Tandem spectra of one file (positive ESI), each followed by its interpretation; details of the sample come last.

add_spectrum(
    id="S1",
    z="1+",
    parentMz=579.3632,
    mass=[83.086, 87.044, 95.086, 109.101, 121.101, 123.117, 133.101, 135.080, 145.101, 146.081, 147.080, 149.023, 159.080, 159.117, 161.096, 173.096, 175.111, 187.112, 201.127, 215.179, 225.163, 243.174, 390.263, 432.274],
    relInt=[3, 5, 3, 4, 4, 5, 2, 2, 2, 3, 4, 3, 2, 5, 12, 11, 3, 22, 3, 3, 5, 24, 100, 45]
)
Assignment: Ranked ion formulas (unconfirmed): C31H51N2O8+ 0.52. If C31H51N2O8+: main product ions: 432.274 C25H38NO5+, 390.263 C23H36NO4+, 243.174 C17H23O+, 225.163 C17H21+, 187.112 C13H15O+, 173.096 C12H13O+, 161.096 C11H13O+, 159.117 C12H15+, 147.080 C10H11O+, 123.117 C9H15+, 109.101 C8H13+, 87.044 C4H7O2+. tR 5.6 min.

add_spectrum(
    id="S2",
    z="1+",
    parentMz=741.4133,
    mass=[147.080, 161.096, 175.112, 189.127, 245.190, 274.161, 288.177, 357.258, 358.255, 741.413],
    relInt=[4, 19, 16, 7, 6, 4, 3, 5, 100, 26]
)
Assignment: Ranked ion formulas (unconfirmed): C45H61N2O3S2+ 0.15. tR 5.6 min.

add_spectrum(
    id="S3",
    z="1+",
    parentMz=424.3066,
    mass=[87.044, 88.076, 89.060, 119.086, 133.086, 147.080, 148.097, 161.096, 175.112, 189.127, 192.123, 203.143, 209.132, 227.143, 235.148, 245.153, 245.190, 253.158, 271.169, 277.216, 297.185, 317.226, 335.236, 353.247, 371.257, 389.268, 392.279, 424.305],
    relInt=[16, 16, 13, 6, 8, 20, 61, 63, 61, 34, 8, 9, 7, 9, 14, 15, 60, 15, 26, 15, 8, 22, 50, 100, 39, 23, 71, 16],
    label=["C4H7O2+", "", "", "C9H11+", "", "C10H11O+", "", "C11H13O+", "C12H15O+", "C13H17O+", "C8H18NO4+", "C14H19O+", "C16H17+", "C16H19O+", "", "", "C17H25O+", "", "", "C18H29O2+", "", "", "C24H31O+ (loss of H11NO4)", "C24H33O2+ (loss of H9NO3)", "C24H35O3+ (loss of 2 H2O + NH3)", "C24H37O4+ (loss of H2O + NH3)", "C23H38NO4+ (loss of CH4O)", "C24H42NO5+ (precursor)"]
)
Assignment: Ion formula probably C24H42NO5+. This scan alone may not settle the call. (p = 0.79). tR 5.6 min.

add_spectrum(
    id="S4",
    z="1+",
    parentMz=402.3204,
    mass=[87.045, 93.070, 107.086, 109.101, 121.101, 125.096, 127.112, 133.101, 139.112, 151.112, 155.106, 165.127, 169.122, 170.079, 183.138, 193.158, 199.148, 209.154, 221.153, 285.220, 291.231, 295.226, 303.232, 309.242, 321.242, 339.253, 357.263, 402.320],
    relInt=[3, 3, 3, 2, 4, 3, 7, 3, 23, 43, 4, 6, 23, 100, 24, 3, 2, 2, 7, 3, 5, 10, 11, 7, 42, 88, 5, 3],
    label=["", "", "", "", "", "", "C8H15O+", "", "C9H15O+", "C10H15O+", "", "C11H17O+", "C10H17O2+", "", "C11H19O2+", "", "", "", "C14H21O2+", "", "C19H31O2+", "", "C20H31O2+ (loss of C2H13NO3)", "C19H33O3+ (loss of C3H11NO2)", "C20H33O3+ (loss of C2H11NO2)", "C20H35O4+ (loss of C2H9NO)", "C20H37O5+ (loss of C2H7N)", "C22H44NO5+ (precursor)"]
)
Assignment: The ion is C22H44NO5+. (p = 0.98). tR 5.6 min.

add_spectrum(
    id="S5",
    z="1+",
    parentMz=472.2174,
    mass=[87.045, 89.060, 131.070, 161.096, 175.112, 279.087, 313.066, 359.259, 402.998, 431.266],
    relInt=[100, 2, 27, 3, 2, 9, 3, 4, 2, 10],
    label=["C4H7O2+", "", "C6H11O3+", "", "", "C14H15O6+", "", "", "", ""]
)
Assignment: Ion formula probably C22H34NO10+. (p = 0.77). tR 5.6 min.

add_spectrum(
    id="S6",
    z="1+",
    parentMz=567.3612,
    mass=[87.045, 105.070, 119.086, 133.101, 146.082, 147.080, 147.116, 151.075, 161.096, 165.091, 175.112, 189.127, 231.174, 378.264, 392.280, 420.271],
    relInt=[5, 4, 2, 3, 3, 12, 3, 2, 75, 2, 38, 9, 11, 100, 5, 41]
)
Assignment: Ranked ion formulas (unconfirmed): C28H52N2NaO8+ 0.23. tR 5.6 min.

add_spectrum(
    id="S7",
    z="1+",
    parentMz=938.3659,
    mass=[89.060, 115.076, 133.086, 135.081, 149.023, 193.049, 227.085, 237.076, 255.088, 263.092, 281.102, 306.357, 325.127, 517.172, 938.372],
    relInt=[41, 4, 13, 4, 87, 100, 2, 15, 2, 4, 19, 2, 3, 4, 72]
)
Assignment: Small ions: 133.086 C6H13O3+, 89.060 C4H9O2+. Possible markers: 89.060 (polyethylene glycol unit). tR 5.7 min.

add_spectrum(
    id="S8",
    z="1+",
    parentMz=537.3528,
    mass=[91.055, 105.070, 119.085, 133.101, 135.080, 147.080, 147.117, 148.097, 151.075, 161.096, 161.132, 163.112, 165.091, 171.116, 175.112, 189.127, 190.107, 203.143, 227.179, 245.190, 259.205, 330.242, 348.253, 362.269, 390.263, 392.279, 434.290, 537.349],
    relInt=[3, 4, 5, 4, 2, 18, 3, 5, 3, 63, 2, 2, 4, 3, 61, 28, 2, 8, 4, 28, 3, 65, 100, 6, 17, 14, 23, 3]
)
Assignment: Ranked ion formulas (unconfirmed): C29H49N2O7+ 0.66. If C29H49N2O7+: fragment formulas: 434.290 C25H40NO5+, 392.279 C23H38NO4+, 390.263 C23H36NO4+, 362.269 C22H36NO3+, 348.253 C21H34NO3+, 330.242 C21H32NO2+, 245.190 C17H25O+, 203.143 C14H19O+, 189.127 C13H17O+, 175.112 C12H15O+, 161.096 C11H13O+, 148.097 C6H14NO3+, 147.080 C10H11O+, 133.101 C10H13+, 119.085 C9H11+, 105.070 C8H9+. tR 5.7 min.

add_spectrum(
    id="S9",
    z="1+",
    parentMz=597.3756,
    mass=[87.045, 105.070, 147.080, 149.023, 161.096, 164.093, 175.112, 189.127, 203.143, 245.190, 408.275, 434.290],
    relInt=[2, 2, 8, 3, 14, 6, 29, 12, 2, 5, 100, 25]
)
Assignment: Ranked ion formulas (unconfirmed): C32H49N6O5+ 0.09. Small ions: 164.093 C7H10N5+. tR 5.7 min.

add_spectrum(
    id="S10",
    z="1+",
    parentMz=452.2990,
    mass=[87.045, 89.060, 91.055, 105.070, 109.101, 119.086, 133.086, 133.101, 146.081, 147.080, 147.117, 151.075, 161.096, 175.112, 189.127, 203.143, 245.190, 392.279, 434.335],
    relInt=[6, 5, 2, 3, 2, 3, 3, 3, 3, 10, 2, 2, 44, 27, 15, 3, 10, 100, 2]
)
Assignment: Ranked ion formulas (unconfirmed): C25H42NO6+ 0.36. Mass differences fit C2H4O2 to 392.279. Small ions: 87.045 C4H7O2+. tR 5.7 min.

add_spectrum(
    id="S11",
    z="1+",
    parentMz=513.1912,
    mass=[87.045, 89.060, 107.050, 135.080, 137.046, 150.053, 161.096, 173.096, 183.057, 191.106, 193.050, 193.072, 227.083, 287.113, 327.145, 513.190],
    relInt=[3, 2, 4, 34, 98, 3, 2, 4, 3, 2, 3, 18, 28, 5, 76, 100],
    label=["", "", "C7H7O+", "C9H11O+", "C5H5N4O+", "", "", "", "", "", "", "C8H9N4O2+", "C12H16ClO2+", "C14H15N4O3+", "C17H19N4O3+", "C26H30ClN4O5+ (precursor)"]
)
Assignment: Likely formula C26H29ClN4O5 ([M+H]+, ion C26H30ClN4O5+). (p = 0.89). tR 5.7 min.
Chance of each structure for C26H29ClN4O5 [M+H]+: 0.19 CC(C)(c1ccc(OCC(O)CCl)cc1)c1ccc(OCC(O)Cn2cnc3c(=O)[nH]cnc32)cc1 (in silico); 0.81 not listed

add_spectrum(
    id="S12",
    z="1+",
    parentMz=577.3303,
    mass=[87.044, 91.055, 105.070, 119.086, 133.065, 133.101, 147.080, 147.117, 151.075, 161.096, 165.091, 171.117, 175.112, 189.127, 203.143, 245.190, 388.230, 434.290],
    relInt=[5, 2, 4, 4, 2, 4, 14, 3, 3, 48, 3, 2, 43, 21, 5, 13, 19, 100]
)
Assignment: Ranked ion formulas (unconfirmed): C31H49N2O6S+ 0.50. tR 5.7 min.

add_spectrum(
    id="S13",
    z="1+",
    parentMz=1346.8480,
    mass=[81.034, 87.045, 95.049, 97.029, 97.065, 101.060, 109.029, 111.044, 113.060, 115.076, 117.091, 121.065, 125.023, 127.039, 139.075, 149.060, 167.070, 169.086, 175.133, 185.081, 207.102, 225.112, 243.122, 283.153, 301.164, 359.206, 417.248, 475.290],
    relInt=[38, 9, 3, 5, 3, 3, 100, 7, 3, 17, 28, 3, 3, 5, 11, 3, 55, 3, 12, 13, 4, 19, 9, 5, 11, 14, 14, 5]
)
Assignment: Small ions: 127.039 C6H7O3+, 117.091 C6H13O2+, 115.076 C6H11O2+, 111.044 C6H7O2+, 109.029 C6H5O2+, 97.029 C5H5O2+, 87.045 C4H7O2+, 81.034 C5H5O+. tR 5.8 min.

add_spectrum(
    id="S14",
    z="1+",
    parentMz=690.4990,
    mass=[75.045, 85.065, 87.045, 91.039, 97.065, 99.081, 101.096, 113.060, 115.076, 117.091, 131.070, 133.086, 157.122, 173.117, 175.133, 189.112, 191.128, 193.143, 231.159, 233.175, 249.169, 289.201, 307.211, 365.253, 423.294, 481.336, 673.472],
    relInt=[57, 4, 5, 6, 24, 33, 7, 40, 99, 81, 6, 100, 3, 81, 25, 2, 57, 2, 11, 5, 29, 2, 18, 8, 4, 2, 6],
    label=["C3H7O2+", "C5H9O+", "C4H7O2+", "C3H7O3+", "C6H9O+", "C6H11O+", "C6H13O+", "C6H9O2+", "C6H11O2+", "C6H13O2+", "C6H11O3+", "C6H13O3+", "", "C9H17O3+", "C9H19O3+", "", "C9H19O4+", "", "C12H23O4+", "C12H25O4+", "C12H25O5+", "", "C15H31O6+", "C18H37O7+", "", "", "C33H69O13+ (loss of NH3)"]
)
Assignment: Likely formula C33H68O13 ([M+NH4]+, ion C33H72NO13+). (p = 0.84). tR 5.8 min.

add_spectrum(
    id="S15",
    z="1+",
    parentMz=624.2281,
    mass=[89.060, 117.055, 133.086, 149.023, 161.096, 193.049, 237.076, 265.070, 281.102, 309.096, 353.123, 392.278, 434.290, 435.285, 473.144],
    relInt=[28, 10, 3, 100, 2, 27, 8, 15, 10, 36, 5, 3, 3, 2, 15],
    label=["C4H9O2+", "C5H9O3+", "", "C8H5O3+", "", "C10H9O4+", "C12H13O5+", "C13H13O6+", "C14H17O6+", "C15H17O7+", "C17H21O8+", "", "", "", "C24H25O10+"]
)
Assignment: Likely formula C29H34O14 ([M+NH4]+, ion C29H38NO14+). (p = 0.77). tR 5.8 min.

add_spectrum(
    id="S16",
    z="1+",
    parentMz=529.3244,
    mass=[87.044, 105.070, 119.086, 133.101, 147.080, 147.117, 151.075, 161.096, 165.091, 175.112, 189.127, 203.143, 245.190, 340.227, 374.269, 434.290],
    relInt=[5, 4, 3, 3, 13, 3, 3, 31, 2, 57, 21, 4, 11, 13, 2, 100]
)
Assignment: Ranked ion formulas (unconfirmed): C28H46N2NaO6+ 0.14. tR 5.8 min.

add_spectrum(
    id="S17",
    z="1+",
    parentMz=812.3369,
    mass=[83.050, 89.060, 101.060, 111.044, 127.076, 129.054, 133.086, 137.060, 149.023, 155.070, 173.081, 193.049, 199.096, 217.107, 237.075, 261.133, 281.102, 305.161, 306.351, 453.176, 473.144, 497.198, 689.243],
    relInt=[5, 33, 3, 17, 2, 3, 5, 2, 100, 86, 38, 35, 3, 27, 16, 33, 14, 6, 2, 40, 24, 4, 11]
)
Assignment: Small ions: 155.070 C8H11O3+, 133.086 C6H13O3+, 111.044 C6H7O2+, 89.060 C4H9O2+, 83.050 C5H7O+. Possible markers: 89.060 (polyethylene glycol unit). tR 5.8 min.

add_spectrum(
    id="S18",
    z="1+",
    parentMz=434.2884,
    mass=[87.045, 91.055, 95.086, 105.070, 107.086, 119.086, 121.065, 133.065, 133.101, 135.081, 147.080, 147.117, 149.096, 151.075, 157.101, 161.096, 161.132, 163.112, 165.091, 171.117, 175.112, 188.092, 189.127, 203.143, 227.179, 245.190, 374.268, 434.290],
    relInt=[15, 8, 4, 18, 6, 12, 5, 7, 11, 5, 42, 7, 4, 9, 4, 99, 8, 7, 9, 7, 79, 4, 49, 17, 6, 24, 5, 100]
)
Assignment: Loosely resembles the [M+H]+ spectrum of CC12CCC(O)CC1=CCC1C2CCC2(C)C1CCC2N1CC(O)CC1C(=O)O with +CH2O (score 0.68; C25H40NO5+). Ranked ion formulas (unconfirmed): C25H40NO5+ 0.47. Small ions: 171.117 C13H15+, 163.112 C11H15O+, 161.132 C12H17+, 147.117 C11H15+, 133.101 C10H13+, 121.065 C8H9O+, 119.086 C9H11+, 107.086 C8H11+, 105.070 C8H9+, 91.055 C7H7+, 87.045 C4H7O2+. tR 5.8 min.

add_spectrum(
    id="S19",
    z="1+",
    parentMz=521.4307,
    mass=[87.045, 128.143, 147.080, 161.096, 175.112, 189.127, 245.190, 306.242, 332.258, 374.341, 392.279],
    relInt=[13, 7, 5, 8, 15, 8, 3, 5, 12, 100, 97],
    label=["C4H7O2+", "C8H18N+", "C10H11O+", "C11H13O+", "C12H15O+", "C13H17O+", "", "C19H32NO2+", "C21H34NO2+", "C25H44NO+", "C23H38NO4+"]
)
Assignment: Ion formula probably C31H57N2O4+. (p = 0.53). tR 5.9 min.

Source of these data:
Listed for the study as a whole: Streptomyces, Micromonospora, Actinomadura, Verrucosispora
Mass spectrometer: Q Exactive
Extract: ethyl acetate
Time: 7 days
Method: Q Exactive, C18, positive mode
Medium: medium A1
Material: bacterial culture crude extract
Strain: PTE-005
Title: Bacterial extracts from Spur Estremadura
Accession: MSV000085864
